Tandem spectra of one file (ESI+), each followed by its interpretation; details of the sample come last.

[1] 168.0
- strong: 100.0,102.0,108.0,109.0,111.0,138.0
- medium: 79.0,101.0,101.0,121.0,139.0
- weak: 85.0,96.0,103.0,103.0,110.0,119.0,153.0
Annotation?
Reads as magnesium adduct ion (MgC5H8N2OS+). Confidence 0.67. Observed at 75 s.

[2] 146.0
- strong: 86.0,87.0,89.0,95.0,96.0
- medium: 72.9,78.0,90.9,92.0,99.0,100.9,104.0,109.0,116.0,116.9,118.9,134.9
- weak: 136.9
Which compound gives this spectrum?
Likely inorganic or metal-containing ion. This scan alone may not settle the call. Confidence 0.76. Observed at 76 s.

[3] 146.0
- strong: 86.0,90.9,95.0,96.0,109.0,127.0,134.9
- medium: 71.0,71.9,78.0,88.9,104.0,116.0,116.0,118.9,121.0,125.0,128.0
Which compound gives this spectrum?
Likely inorganic or metal-containing ion. This scan alone may not settle the call. Confidence 0.76. Observed at 79 s.

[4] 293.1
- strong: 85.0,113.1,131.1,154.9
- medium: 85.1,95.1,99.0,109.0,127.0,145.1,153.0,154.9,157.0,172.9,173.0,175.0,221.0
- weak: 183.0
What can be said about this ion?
Ion C12H21O8+, likely [M+H]+ of C12H20O8; structure open. Confidence 0.77. Observed at 85 s.
Ranked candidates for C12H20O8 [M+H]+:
- CC1(C)COC(=O)C1OC1OC(CO)C(O)C(O)C1O, p=0.24
- CC1(C)COC(=O)C1OCC1OC(O)C(O)C(O)C1O, p=0.06
- Parasorboside, CC1CC(OC2OC(CO)C(O)C(O)C2O)CC(=O)O1, p=0.04
- none of these, p=0.66

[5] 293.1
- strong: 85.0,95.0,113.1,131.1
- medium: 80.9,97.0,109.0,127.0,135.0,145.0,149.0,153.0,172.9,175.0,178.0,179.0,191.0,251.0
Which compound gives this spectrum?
[M+H]+ of C12H20O8; a weak lead is CC1(C)COC(=O)C1OC1OC(CO)C(O)C(O)C1O or something close to it. Confidence 0.59. Observed at 86 s.
Ranked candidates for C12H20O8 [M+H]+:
- CC1(C)COC(=O)C1OC1OC(CO)C(O)C(O)C1O, p=0.47
- CC(=CCCOC1OC(CO)C(O)C(O)C1O)C(=O)O, p=0.06
- CC1(C)COC(=O)C1OCC1OC(O)C(O)C(O)C1O, p=0.05
- none of these, p=0.42

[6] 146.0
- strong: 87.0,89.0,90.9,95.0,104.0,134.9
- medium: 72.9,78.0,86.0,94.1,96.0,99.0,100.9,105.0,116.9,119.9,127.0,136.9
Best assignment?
Likely inorganic or metal-containing ion. This scan alone may not settle the call. Confidence 0.74. Observed at 92 s.

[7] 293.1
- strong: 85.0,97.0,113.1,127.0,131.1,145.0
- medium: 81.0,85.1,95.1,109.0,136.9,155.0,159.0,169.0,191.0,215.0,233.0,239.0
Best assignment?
Tentative composition C12H21O8+. Confidence 0.69. Observed at 96 s.
Ranked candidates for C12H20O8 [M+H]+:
- CC1(C)COC(=O)C1OC1OC(CO)C(O)C(O)C1O, p=0.09
- CC(=CCCOC1OC(CO)C(O)C(O)C1O)C(=O)O, p=0.05
- none of these, p=0.86

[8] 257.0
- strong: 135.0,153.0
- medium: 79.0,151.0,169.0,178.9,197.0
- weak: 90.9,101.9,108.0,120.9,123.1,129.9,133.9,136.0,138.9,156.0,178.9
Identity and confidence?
Likely inorganic or metal-containing ion. Confidence 0.80. Observed at 97 s.

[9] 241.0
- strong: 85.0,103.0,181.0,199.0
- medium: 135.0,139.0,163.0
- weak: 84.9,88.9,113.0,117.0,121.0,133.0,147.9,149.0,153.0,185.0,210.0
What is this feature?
Likely inorganic or metal-containing ion. Confidence 0.80. Observed at 103 s.

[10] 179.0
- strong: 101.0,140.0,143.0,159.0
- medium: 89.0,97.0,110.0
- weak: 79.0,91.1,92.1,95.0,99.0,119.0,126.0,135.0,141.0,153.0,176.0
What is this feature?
Tentative composition C4H12NaO2S2+. This scan alone may not settle the call. Observed at 105 s.

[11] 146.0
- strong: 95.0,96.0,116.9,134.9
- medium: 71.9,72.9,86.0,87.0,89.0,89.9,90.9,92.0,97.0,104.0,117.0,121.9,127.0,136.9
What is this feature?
Likely inorganic or metal-containing ion. This scan alone may not settle the call. Confidence 0.73. Observed at 107 s.

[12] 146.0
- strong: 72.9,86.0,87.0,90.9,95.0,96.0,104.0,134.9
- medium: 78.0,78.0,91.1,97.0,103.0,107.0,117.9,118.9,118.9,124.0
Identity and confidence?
Likely inorganic or metal-containing ion. This scan alone may not settle the call. Confidence 0.72. Observed at 109 s.

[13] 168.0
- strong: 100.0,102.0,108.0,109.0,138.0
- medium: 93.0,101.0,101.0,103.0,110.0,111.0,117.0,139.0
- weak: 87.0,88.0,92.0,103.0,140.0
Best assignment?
Reads as magnesium adduct ion (MgC5H8N2OS+). Confidence 0.67. Observed at 109 s.

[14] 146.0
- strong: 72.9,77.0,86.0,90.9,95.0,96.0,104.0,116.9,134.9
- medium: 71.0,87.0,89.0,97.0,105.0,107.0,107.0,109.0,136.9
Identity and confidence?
Likely inorganic or metal-containing ion. This scan alone may not settle the call. Confidence 0.76. Observed at 110 s.

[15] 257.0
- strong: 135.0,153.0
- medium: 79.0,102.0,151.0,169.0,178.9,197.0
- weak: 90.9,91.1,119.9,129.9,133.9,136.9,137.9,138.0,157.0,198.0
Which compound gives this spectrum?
Likely inorganic or metal-containing ion. Confidence 0.80. Observed at 114 s.

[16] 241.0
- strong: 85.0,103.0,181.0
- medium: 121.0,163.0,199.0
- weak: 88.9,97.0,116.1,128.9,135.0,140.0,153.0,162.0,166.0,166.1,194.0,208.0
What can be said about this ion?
Likely inorganic or metal-containing ion. This scan alone may not settle the call. Confidence 0.74. Observed at 117 s.

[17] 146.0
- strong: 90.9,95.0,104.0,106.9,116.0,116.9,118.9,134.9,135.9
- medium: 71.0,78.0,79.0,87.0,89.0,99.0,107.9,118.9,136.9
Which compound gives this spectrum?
Likely inorganic or metal-containing ion. This scan alone may not settle the call. Confidence 0.76. Observed at 123 s.

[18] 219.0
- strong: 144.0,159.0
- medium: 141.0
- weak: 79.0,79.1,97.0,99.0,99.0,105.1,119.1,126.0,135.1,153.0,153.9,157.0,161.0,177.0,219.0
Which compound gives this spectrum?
Likely inorganic or metal-containing ion. This scan alone may not settle the call. Confidence 0.52. Observed at 123 s.

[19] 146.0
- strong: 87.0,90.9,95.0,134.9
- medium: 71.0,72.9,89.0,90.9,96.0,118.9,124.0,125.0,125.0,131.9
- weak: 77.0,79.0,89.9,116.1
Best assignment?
Likely inorganic or metal-containing ion. This scan alone may not settle the call. Confidence 0.74. Observed at 124 s.

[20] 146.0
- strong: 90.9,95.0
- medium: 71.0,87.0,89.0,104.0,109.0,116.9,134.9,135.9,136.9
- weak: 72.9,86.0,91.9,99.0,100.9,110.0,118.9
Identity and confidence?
Likely inorganic or metal-containing ion. This scan alone may not settle the call. Confidence 0.78. Observed at 126 s.

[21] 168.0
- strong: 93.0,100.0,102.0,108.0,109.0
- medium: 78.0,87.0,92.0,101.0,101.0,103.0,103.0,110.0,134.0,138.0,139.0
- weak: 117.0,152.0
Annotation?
Reads as magnesium adduct ion (MgC5H8N2OS+). Confidence 0.67. Observed at 126 s.

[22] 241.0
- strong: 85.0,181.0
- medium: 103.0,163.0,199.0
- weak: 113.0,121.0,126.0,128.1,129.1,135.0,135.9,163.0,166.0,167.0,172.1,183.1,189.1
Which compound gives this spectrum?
Likely inorganic or metal-containing ion. Confidence 0.80. Observed at 135 s.

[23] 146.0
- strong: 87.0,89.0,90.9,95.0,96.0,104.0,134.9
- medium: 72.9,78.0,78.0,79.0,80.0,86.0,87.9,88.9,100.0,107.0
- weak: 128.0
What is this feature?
Likely inorganic or metal-containing ion. This scan alone may not settle the call. Confidence 0.76. Observed at 139 s.

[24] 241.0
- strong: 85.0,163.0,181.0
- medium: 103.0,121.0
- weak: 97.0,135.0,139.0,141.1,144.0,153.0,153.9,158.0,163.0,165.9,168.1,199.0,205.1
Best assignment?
Likely inorganic or metal-containing ion. Confidence 0.80. Observed at 139 s.

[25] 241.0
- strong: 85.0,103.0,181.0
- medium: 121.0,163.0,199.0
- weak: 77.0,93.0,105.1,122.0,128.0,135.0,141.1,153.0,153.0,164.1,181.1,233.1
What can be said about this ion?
Likely inorganic or metal-containing ion. This scan alone may not settle the call. Confidence 0.65. Observed at 141 s.

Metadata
Mass spectrometer: Maxis II HD Bruker q-TOF
This injection: run type: standard
Title: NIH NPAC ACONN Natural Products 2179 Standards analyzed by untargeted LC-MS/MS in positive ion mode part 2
